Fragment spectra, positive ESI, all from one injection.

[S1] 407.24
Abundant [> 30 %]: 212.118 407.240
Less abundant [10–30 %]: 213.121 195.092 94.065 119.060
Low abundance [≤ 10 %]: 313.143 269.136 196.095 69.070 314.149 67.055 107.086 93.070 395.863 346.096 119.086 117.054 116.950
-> By mass alone: 119.060 C7H7N2+, 94.065 C6H8N+. Observed at 4.2 min.

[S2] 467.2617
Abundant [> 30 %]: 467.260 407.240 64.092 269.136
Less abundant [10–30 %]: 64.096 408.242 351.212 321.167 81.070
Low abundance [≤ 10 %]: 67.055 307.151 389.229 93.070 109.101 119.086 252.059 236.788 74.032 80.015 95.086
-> By mass alone: 119.086 C9H11+, 109.101 C8H13+, 93.070 C7H9+, 81.070 C6H9+, 67.055 C5H7+. Observed at 4.2 min.

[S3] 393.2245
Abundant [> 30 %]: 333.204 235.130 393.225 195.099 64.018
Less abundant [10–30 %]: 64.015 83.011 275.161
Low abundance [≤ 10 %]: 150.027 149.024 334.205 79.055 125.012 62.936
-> By mass alone: 64.018 C4H2N+. Observed at 4.2 min.

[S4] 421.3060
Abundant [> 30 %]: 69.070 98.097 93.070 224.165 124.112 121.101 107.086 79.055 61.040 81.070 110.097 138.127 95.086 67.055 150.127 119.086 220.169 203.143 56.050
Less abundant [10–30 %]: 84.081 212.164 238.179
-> By mass alone: 150.127 C10H16N+, 138.127 C9H16N+, 124.112 C8H14N+, 119.086 C9H11+, 110.097 C7H12N+, 107.086 C8H11+, 98.097 C6H12N+, 95.086 C7H11+, 93.070 C7H9+, 84.081 C5H10N+, 81.070 C6H9+, 79.055 C6H7+, 69.070 C5H9+, 67.055 C5H7+, 56.050 C3H6N+. Commonly read as 84.081 (lysine or pipecolate immonium), though other structures fit. Observed at 4.2 min.

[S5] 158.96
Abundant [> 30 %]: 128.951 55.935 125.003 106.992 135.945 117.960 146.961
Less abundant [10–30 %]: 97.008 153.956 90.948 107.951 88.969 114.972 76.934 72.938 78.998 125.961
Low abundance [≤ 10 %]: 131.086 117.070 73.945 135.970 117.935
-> Reads as inorganic or metal-containing ion. Observed at 4.2 min.

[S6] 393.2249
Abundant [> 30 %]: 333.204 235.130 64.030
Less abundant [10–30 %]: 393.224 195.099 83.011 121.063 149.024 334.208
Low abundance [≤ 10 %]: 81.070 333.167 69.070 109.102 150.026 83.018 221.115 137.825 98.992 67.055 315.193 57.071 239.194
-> By mass alone: 81.070 C6H9+. Observed at 4.2 min.

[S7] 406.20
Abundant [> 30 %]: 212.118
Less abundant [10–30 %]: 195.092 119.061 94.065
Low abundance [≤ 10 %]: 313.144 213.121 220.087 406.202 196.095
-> By mass alone: 119.061 C7H7N2+, 94.065 C6H8N+. Observed at 4.1 min.

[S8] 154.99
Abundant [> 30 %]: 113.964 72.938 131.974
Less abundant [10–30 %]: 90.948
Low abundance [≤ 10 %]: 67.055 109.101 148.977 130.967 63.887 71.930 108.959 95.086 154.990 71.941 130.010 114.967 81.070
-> Reads as inorganic or metal-containing ion. Observed at 4.2 min.

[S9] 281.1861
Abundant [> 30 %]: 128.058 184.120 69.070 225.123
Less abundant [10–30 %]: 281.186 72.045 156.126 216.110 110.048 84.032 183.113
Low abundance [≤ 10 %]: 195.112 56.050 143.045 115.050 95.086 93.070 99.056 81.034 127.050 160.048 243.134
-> By mass alone: 143.045 C5H7N2O3+, 115.050 C4H7N2O2+, 99.056 C4H7N2O+, 95.086 C7H11+, 93.070 C7H9+, 72.045 C3H6NO+, 69.070 C5H9+, 56.050 C3H6N+. Observed at 4.3 min.

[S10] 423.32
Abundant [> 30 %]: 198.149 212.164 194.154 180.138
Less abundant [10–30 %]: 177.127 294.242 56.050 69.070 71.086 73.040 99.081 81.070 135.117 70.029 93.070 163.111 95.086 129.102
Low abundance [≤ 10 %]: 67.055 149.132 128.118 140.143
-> Possibly a dimer of the ion at 212.164. By mass alone: 149.132 C11H17+, 140.143 C9H18N+, 129.102 C6H13N2O+, 128.118 C6H14N3+, 99.081 C6H11O+, 95.086 C7H11+, 93.070 C7H9+, 81.070 C6H9+, 73.040 C2H5N2O+, 71.086 C5H11+, 70.029 C3H4NO+, 69.070 C5H9+, 67.055 C5H7+, 56.050 C3H6N+. Observed at 4.3 min.

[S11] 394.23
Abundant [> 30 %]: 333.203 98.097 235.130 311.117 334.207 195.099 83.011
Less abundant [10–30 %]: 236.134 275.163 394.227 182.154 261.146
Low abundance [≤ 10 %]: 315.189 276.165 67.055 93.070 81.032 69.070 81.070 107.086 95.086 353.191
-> By mass alone: 98.097 C6H12N+, 93.070 C7H9+, 67.055 C5H7+. Observed at 4.2 min.

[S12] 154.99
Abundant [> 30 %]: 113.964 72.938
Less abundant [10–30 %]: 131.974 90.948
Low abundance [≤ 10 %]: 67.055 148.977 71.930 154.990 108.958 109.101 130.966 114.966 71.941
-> Reads as inorganic or metal-containing ion. Observed at 4.3 min.

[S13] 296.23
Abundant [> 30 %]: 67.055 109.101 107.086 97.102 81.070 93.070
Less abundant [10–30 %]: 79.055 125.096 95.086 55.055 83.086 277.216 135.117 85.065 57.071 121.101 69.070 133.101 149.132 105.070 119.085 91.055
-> The ion is C18H31O3+. The selected precursor is its M+1 isotope peak. Observed at 4.1 min.

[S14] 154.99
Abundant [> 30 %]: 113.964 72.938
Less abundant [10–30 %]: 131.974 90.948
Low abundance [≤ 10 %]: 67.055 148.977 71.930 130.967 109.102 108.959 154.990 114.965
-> Reads as inorganic or metal-containing ion. Observed at 4.1 min.

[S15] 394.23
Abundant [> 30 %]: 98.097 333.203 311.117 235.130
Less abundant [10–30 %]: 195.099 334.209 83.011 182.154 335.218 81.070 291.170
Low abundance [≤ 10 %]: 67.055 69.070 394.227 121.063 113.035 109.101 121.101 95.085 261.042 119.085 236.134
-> By mass alone: 113.035 C4H5N2O2+, 109.101 C8H13+, 98.097 C6H12N+, 81.070 C6H9+, 69.070 C5H9+, 67.055 C5H7+. Observed at 4.2 min.

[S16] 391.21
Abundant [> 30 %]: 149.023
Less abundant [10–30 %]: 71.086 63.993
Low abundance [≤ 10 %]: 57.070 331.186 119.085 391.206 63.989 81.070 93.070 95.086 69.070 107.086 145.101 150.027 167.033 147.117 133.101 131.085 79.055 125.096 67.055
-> By mass alone: 71.086 C5H11+, 57.070 C4H9+. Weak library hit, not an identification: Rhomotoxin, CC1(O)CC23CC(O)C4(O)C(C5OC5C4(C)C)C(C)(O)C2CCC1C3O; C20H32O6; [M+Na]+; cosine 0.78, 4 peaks. Observed at 4.3 min.

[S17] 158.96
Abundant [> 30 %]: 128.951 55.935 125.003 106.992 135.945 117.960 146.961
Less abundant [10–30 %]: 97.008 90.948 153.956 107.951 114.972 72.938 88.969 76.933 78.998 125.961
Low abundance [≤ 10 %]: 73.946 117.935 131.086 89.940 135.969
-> Reads as inorganic or metal-containing ion. Observed at 4.1 min.

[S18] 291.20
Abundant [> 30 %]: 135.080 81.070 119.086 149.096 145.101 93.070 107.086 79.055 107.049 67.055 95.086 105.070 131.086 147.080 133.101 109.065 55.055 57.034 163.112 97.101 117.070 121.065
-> By mass alone: 97.101 C7H13+, 81.070 C6H9+, 79.055 C6H7+, 67.055 C5H7+, 57.034 C3H5O+, 55.055 C4H7+. Observed at 4.2 min.

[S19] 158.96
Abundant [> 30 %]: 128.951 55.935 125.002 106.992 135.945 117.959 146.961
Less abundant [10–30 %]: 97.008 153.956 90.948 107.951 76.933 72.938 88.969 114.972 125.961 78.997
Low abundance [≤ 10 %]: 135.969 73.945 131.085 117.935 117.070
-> Reads as inorganic or metal-containing ion. Observed at 4.2 min.

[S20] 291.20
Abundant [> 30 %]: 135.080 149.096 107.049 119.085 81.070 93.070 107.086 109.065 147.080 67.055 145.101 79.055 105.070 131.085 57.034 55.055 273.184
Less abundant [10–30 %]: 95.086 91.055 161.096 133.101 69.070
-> By mass alone: 91.055 C7H7+, 81.070 C6H9+, 79.055 C6H7+, 69.070 C5H9+, 67.055 C5H7+, 57.034 C3H5O+, 55.055 C4H7+. Commonly read as 91.055 (benzyl or tropylium), though other structures fit. Observed at 4.3 min.

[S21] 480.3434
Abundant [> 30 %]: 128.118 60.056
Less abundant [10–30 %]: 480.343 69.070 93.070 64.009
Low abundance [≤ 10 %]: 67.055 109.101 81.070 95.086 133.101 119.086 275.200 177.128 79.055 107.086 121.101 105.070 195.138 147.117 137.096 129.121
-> By mass alone: 128.118 C6H14N3+, 119.086 C9H11+, 109.101 C8H13+, 107.086 C8H11+, 105.070 C8H9+, 95.086 C7H11+, 93.070 C7H9+, 81.070 C6H9+, 79.055 C6H7+, 69.070 C5H9+, 67.055 C5H7+. Observed at 4.2 min.

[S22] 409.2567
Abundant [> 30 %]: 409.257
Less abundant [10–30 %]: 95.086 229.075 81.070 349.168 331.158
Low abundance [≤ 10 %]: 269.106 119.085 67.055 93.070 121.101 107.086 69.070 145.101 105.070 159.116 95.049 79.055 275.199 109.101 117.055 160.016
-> By mass alone: 159.116 C12H15+, 145.101 C11H13+, 119.085 C9H11+, 117.055 C5H9O3+, 109.101 C8H13+, 107.086 C8H11+, 105.070 C8H9+, 95.086 C7H11+, 95.049 C6H7O+, 93.070 C7H9+, 81.070 C6H9+, 79.055 C6H7+, 69.070 C5H9+, 67.055 C5H7+. Observed at 4.3 min.

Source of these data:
Source: Euphorbiaceae
Instrument: Q-Exactive Plus
Preparation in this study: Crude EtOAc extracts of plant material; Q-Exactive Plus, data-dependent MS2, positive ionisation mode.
Material: plant crude extract
Setting: New Caledonia
Method: Q-Exactive Plus, ddMS2, positive mode
Extract: ethyl acetate
Study: New Caledonian Euphorbiaceae part1
MassIVE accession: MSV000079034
